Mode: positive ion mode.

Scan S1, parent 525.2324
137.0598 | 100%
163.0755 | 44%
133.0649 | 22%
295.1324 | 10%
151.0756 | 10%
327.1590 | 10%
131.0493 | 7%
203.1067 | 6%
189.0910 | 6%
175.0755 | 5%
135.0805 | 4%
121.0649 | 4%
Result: Tentatively Secoisolariciresinol monoglucoside, COc1cc(CC(CO)C(COC2OC(CO)C(O)C(O)C2O)Cc2ccc(O)c(OC)c2)ccc1O or a related isomer (C26H36O11, [M+H]+). Likely class: Lignan glycosides. (p = 0.51). Eluted at 2.2 min.
Structure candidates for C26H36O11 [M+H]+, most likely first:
Secoisolariciresinol monoglucoside, COc1cc(CC(CO)C(COC2OC(CO)C(O)C(O)C2O)Cc2ccc(O)c(OC)c2)ccc1O (0.27)
none of these (0.73)
Peak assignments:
121.0649 C8H9O+
131.0493 C9H7O+
133.0649 C9H9O+
135.0805 C9H11O+
137.0598 C8H9O2+
151.0756 C9H11O2+
163.0755 C10H11O2+
175.0755 C11H11O2+
189.0910 C12H13O2+
203.1067 C13H15O2+
327.1590 C20H23O4+

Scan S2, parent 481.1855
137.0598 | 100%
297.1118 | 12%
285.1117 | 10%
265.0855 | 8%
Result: Likely formula C27H28O8 ([M+H]+, ion C27H29O8+). (p = 0.78). Eluted at 2.3 min.
Peak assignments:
137.0598 C8H9O2+
265.0855 C17H13O3+
285.1117 C17H17O4+
297.1118 C18H17O4+

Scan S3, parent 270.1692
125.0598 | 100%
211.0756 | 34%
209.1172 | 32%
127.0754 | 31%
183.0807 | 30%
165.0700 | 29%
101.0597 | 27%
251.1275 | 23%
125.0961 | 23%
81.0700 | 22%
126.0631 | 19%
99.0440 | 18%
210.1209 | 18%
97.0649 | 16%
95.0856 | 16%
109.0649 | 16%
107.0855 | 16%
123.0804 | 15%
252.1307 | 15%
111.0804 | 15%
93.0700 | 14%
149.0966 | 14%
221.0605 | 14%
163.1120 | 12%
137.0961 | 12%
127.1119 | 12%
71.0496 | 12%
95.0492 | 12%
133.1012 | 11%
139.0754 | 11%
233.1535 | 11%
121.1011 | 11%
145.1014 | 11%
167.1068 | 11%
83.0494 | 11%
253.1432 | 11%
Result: Likely formula C14H20O4 ([M+NH4]+, ion C14H24NO4+). This scan alone may not settle the call. (p = 0.82). Eluted at 2.3 min.
Peak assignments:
71.0496 C4H7O+
81.0700 C6H9+
83.0494 C5H7O+
93.0700 C7H9+
95.0492 C6H7O+
95.0856 C7H11+
97.0649 C6H9O+
99.0440 C5H7O2+
101.0597 C5H9O2+
107.0855 C8H11+
109.0649 C7H9O+
111.0804 C7H11O+
121.1011 C9H13+
123.0804 C8H11O+
125.0598 C7H9O2+
125.0961 C8H13O+
127.0754 C7H11O2+
127.1119 C8H15O+
133.1012 C10H13+
137.0961 C9H13O+
139.0754 C8H11O2+
145.1014 C11H13+
149.0966 C10H13O+
163.1120 C11H15O+
167.1068 C10H15O2+
209.1172 C12H17O3+
253.1432 C14H21O4+

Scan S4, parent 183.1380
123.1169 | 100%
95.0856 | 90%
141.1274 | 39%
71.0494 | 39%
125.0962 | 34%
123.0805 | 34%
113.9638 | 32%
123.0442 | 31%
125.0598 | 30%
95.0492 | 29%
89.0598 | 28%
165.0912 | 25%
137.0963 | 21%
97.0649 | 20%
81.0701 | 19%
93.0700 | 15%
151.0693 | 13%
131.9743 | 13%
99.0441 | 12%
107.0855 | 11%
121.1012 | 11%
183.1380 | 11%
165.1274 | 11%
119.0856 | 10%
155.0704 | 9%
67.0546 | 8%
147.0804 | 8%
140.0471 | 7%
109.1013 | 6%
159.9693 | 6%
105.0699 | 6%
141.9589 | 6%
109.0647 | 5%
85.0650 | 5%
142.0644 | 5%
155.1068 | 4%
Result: Likely formula C11H18O2 ([M+H]+, ion C11H19O2+). (p = 0.82). Eluted at 2.3 min.
Structure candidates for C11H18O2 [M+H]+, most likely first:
6-(3-hexenyl)tetrahydro-2H-pyran-2-one, CCC=CCCC1CCCC(=O)O1 (0.11)
none of these (0.89)
Peak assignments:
67.0546 C5H7+
71.0494 C4H7O+
81.0701 C6H9+
85.0650 C5H9O+
93.0700 C7H9+
95.0492 C6H7O+
95.0856 C7H11+
97.0649 C6H9O+
99.0441 C5H7O2+
105.0699 C8H9+
107.0855 C8H11+
109.0647 C7H9O+
109.1013 C8H13+
119.0856 C9H11+
121.1012 C9H13+
123.0805 C8H11O+
123.1169 C9H15+
125.0598 C7H9O2+
125.0962 C8H13O+
137.0963 C9H13O+
141.1274 C9H17O+
155.1068 C9H15O2+
165.1274 C11H17O+
183.1380 C11H19O2+ precursor

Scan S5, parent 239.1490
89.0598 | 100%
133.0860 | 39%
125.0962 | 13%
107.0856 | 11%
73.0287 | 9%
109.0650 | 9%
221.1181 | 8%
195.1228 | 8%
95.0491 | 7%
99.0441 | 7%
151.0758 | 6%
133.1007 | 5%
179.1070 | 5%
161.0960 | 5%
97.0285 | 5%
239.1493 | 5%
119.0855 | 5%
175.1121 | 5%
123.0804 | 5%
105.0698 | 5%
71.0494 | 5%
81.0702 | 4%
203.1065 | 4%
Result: [M+H]+ of C10H22O6, probably pentaethylene glycol, OCCOCCOCCOCCOCCO. (p = 0.75). Eluted at 2.2 min.
Structure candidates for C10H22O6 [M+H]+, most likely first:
pentaethylene glycol, OCCOCCOCCOCCOCCO (0.75)
none of these (0.25)
Peak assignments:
71.0494 C4H7O+
73.0287 C3H5O2+
81.0702 C6H9+
89.0598 C4H9O2+
95.0491 C6H7O+
97.0285 C5H5O2+
99.0441 C5H7O2+
105.0698 C8H9+
107.0856 C8H11+
109.0650 C7H9O+
119.0855 C9H11+
123.0804 C8H11O+
125.0962 C8H13O+
133.0860 C6H13O3+
151.0758 C9H11O2+
195.1228 C8H19O5+
239.1493 C10H23O6+ precursor

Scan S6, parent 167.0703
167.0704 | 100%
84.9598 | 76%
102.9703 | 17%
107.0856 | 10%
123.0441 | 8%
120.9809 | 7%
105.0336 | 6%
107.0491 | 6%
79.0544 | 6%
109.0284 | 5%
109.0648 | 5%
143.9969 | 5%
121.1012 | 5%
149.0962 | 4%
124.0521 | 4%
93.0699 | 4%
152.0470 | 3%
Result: The ion is C9H11O3+. Eluted at 2.3 min.

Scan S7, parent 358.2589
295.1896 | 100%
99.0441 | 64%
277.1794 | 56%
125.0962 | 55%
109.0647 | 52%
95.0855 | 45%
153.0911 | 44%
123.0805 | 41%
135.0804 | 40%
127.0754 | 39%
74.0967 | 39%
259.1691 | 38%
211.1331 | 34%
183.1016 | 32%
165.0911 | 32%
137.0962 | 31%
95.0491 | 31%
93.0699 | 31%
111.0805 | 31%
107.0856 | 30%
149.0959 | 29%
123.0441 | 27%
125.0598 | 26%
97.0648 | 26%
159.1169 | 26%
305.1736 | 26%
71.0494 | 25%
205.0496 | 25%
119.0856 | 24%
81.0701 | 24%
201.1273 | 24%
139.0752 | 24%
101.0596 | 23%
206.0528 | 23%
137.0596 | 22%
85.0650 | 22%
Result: Best ion formula, uncertain: C19H36NO5+. This scan alone may not settle the call. (p = 0.80). Eluted at 2.4 min.
Peak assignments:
71.0494 C4H7O+
81.0701 C6H9+
85.0650 C5H9O+
93.0699 C7H9+
95.0491 C6H7O+
95.0855 C7H11+
97.0648 C6H9O+
99.0441 C5H7O2+
101.0596 C5H9O2+
107.0856 C8H11+
109.0647 C7H9O+
111.0805 C7H11O+
119.0856 C9H11+
123.0441 C7H7O2+
123.0805 C8H11O+
125.0598 C7H9O2+
125.0962 C8H13O+
127.0754 C7H11O2+
135.0804 C9H11O+
137.0596 C8H9O2+
137.0962 C9H13O+
139.0752 C8H11O2+
149.0959 C10H13O+
153.0911 C9H13O2+
159.1169 C12H15+
165.0911 C10H13O2+
183.1016 C10H15O3+
211.1331 C12H19O3+
259.1691 C17H23O2+
277.1794 C17H25O3+
295.1896 C17H27O4+

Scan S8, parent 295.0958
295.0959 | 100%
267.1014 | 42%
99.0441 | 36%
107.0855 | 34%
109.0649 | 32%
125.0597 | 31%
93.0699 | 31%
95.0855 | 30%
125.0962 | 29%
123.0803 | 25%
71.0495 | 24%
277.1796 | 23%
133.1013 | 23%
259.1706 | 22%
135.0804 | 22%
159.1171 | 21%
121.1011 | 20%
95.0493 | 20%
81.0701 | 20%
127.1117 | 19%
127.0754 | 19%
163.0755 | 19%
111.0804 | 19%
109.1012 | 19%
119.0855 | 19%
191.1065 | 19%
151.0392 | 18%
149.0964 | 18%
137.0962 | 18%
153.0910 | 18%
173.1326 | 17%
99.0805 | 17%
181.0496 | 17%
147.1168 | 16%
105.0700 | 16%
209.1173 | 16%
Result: Best ion formula, uncertain: C18H15O4+. Eluted at 2.4 min.

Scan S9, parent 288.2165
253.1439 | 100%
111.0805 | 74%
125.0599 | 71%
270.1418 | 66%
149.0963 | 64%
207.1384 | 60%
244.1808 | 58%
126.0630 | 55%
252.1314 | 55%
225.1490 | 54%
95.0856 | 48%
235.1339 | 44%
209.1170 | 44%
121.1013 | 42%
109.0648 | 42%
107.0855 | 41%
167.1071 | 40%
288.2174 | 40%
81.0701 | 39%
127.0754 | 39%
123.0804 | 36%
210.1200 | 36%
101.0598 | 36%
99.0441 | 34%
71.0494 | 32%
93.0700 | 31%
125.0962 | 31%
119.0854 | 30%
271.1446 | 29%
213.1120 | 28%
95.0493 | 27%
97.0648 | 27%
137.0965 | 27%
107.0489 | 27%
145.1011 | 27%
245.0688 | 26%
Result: Best ion formula, uncertain: C15H30NO4+. This scan alone may not settle the call. (p = 0.79). Eluted at 2.3 min.
Peak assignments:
71.0494 C4H7O+
81.0701 C6H9+
93.0700 C7H9+
95.0493 C6H7O+
95.0856 C7H11+
97.0648 C6H9O+
99.0441 C5H7O2+
101.0598 C5H9O2+
107.0489 C7H7O+
107.0855 C8H11+
109.0648 C7H9O+
111.0805 C7H11O+
119.0854 C9H11+
121.1013 C9H13+
123.0804 C8H11O+
125.0599 C7H9O2+
125.0962 C8H13O+
127.0754 C7H11O2+
137.0965 C9H13O+
145.1011 C11H13+
149.0963 C10H13O+
207.1384 C13H19O2+
225.1490 C13H21O3+
288.2174 C15H30NO4+ precursor

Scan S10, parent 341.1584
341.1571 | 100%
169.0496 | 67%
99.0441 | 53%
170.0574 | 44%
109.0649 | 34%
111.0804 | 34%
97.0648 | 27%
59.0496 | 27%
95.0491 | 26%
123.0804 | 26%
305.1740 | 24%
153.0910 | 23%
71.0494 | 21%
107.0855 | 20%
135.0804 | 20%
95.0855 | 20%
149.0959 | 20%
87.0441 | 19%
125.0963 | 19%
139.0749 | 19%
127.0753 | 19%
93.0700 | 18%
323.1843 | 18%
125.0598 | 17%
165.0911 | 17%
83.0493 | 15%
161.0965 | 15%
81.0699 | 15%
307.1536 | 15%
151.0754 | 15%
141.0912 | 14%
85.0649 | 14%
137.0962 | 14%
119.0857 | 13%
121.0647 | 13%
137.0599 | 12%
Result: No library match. Candidate ion formulas, none certain: C17H25O7+ (95% of fragment height). Fragments with one fitting formula: 141.0912 C8H13O2+, 137.0962 C9H13O+, 135.0804 C9H11O+, 127.0753 C7H11O2+, 125.0963 C8H13O+, 125.0598 C7H9O2+, 123.0804 C8H11O+, 121.0647 C8H9O+, 119.0857 C9H11+, 111.0804 C7H11O+, 109.0649 C7H9O+, 107.0855 C8H11+, 99.0441 C5H7O2+, 97.0648 C6H9O+, 95.0855 C7H11+, 95.0491 C6H7O+, 93.0700 C7H9+, 87.0441 C4H7O2+, 85.0649 C5H9O+, 83.0493 C5H7O+, 81.0699 C6H9+, 71.0494 C4H7O+, 59.0496 C3H7O+. Eluted at 2.4 min.

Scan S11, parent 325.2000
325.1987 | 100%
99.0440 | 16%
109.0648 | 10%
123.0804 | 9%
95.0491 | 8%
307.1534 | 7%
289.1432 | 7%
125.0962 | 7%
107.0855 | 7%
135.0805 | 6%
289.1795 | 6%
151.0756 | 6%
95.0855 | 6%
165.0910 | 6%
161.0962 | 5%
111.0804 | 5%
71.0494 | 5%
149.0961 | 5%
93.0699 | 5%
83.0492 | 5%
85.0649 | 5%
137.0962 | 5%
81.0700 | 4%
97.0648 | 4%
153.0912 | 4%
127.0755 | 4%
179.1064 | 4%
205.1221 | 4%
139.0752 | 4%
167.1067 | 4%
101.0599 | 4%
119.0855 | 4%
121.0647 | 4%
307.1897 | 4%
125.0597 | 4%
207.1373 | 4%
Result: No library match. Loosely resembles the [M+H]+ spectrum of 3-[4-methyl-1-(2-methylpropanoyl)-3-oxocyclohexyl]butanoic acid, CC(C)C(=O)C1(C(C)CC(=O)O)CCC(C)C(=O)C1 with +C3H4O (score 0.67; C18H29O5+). Candidate ion formulas, none certain: C18H29O5+ (90% of fragment height). If C18H29O5+: peaks explained: 307.1897 C18H27O4+, 289.1795 C18H25O3+, 207.1373 C13H19O2+, 205.1221 C13H17O2+, 179.1064 C11H15O2+, 167.1067 C10H15O2+, 165.0910 C10H13O2+, 161.0962 C11H13O+, 153.0912 C9H13O2+, 151.0756 C9H11O2+, 149.0961 C10H13O+, 139.0752 C8H11O2+, 137.0962 C9H13O+, 135.0805 C9H11O+, 127.0755 C7H11O2+, 125.0962 C8H13O+, 125.0597 C7H9O2+, 123.0804 C8H11O+, 121.0647 C8H9O+, 119.0855 C9H11+, 111.0804 C7H11O+, 109.0648 C7H9O+, 107.0855 C8H11+, 101.0599 C5H9O2+, 99.0440 C5H7O2+, 97.0648 C6H9O+, 95.0855 C7H11+, 95.0491 C6H7O+, 93.0699 C7H9+, 85.0649 C5H9O+, 83.0492 C5H7O+, 81.0700 C6H9+, 71.0494 C4H7O+. Losses from the precursor: H2O to 307.1897, 2 H2O to 289.1795. Eluted at 2.4 min.

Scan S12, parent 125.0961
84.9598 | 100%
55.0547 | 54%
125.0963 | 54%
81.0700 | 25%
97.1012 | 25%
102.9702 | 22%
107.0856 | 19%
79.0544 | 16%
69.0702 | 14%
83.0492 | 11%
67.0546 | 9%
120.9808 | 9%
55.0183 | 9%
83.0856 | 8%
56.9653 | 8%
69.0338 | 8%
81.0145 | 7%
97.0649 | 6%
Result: The ion is C8H13O+. (p = 1.00). Eluted at 2.4 min.
Peak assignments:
55.0183 C3H3O+
55.0547 C4H7+
67.0546 C5H7+
69.0338 C4H5O+
69.0702 C5H9+
79.0544 C6H7+
81.0700 C6H9+
83.0492 C5H7O+
83.0856 C6H11+
97.0649 C6H9O+
97.1012 C7H13+
107.0856 C8H11+
125.0963 C8H13O+ precursor

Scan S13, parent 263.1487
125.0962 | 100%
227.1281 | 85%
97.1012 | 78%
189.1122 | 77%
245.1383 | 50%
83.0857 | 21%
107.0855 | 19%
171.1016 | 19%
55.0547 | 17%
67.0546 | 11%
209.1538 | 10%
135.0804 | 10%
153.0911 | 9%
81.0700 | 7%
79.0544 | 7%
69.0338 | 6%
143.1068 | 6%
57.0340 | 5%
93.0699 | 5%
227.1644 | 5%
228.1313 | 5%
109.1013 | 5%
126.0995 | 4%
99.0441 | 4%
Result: Probably MG 9:1;O2, C12H22O6, as [M+H]+. (p = 0.78). Eluted at 2.2 min.
Peak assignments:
55.0547 C4H7+
57.0340 C3H5O+
67.0546 C5H7+
69.0338 C4H5O+
79.0544 C6H7+
81.0700 C6H9+
83.0857 C6H11+
93.0699 C7H9+
97.1012 C7H13+
99.0441 C5H7O2+
107.0855 C8H11+
109.1013 C8H13+
125.0962 C8H13O+
135.0804 C9H11O+
143.1068 C8H15O2+
153.0911 C9H13O2+
171.1016 C9H15O3+
189.1122 C9H17O4+
227.1281 C12H19O4+
245.1383 C12H21O5+

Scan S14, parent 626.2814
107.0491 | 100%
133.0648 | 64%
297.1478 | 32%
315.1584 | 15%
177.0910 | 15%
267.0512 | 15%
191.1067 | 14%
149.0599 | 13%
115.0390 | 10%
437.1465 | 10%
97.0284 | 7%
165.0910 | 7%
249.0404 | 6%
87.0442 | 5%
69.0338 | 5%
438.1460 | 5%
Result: Tentatively O=C(CCc1ccc(O)cc1)CC(CCc1ccc(O)cc1)OC1OCC(O)C(OC2OC(CO)C(O)C(O)C2O)C1O or a related isomer (C30H40O13, [M+NH4]+). Likely class: Diarylheptanoids. (p = 0.52). Eluted at 2.3 min.
Structure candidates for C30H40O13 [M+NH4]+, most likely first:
O=C(CCc1ccc(O)cc1)CC(CCc1ccc(O)cc1)OC1OC(CO)C(O)C(O)C1OC1OCC(O)(CO)C1O (0.05)
O=C(CCc1ccc(O)cc1)CC(CCc1ccc(O)cc1)OC1OC(COC2OC(CO)C(O)C2O)C(O)C(O)C1O (0.04)
O=C(CCc1ccc(O)cc1)CC(CCc1ccc(O)cc1)OC1OC(COC2OCC(O)(CO)C2O)C(O)C(O)C1O (0.04)
O=C(CCc1ccc(O)cc1)CC(CCc1ccc(O)cc1)OC1OCC(O)C(OC2OC(CO)C(O)C(O)C2O)C1O (0.03)
none of these (0.84)
Peak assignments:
69.0338 C4H5O+
87.0442 C4H7O2+
97.0284 C5H5O2+
107.0491 C7H7O+
115.0390 C5H7O3+
133.0648 C9H9O+
149.0599 C9H9O2+
165.0910 C10H13O2+
177.0910 C11H13O2+
191.1067 C12H15O2+
249.0404 C12H9O6+
267.0512 C15H9NO4+•
297.1478 C19H21O3+
315.1584 C19H23O4+

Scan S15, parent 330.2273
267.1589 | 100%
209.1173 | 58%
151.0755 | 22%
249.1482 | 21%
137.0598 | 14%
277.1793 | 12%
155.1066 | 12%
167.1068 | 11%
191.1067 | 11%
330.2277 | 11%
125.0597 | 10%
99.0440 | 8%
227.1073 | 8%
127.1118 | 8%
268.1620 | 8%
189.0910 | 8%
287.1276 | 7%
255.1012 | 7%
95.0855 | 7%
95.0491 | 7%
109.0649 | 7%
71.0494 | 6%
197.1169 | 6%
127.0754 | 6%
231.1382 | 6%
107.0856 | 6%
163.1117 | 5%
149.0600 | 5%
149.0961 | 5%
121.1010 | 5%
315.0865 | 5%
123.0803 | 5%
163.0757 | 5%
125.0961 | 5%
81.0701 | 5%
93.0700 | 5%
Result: Likely formula C17H28O5 ([M+NH4]+, ion C17H32NO5+). (p = 0.83). Eluted at 2.3 min.
Structure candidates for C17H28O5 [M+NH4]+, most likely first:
Arteether, CCOC1OC2OC3(C)CCC4C(C)CCC(C1C)C24OO3 (0.22)
none of these (0.78)
Peak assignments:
71.0494 C4H7O+
81.0701 C6H9+
93.0700 C7H9+
95.0491 C6H7O+
95.0855 C7H11+
99.0440 C5H7O2+
107.0856 C8H11+
109.0649 C7H9O+
121.1010 C9H13+
123.0803 C8H11O+
125.0597 C7H9O2+
125.0961 C8H13O+
127.0754 C7H11O2+
127.1118 C8H15O+
137.0598 C8H9O2+
149.0600 C9H9O2+
149.0961 C10H13O+
151.0755 C9H11O2+
155.1066 C9H15O2+
163.0757 C10H11O2+
163.1117 C11H15O+
167.1068 C10H15O2+
197.1169 C11H17O3+
231.1382 C15H19O2+
249.1482 C15H21O3+
267.1589 C15H23O4+
277.1793 C17H25O3+
330.2277 C17H32NO5+ precursor

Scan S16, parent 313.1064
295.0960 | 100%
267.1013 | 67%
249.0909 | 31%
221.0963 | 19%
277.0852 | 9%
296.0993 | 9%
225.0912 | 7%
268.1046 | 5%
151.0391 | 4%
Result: Likely formula C18H16O5 ([M+H]+, ion C18H17O5+). (p = 0.86). Eluted at 2.4 min.
Peak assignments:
151.0391 C8H7O3+
221.0963 C16H13O+
225.0912 C15H13O2+
249.0909 C17H13O2+
267.1013 C17H15O3+
277.0852 C18H13O3+
295.0960 C18H15O4+

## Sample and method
Source given for the study: environmental samples
MS platform: Q Exactive
Study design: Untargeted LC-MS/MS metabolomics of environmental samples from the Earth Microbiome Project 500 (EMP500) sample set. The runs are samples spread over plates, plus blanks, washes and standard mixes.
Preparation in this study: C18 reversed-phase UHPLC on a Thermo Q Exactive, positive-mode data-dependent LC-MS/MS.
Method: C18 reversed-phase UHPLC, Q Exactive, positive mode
Dataset: EMP 500 Metabolomics
Accession: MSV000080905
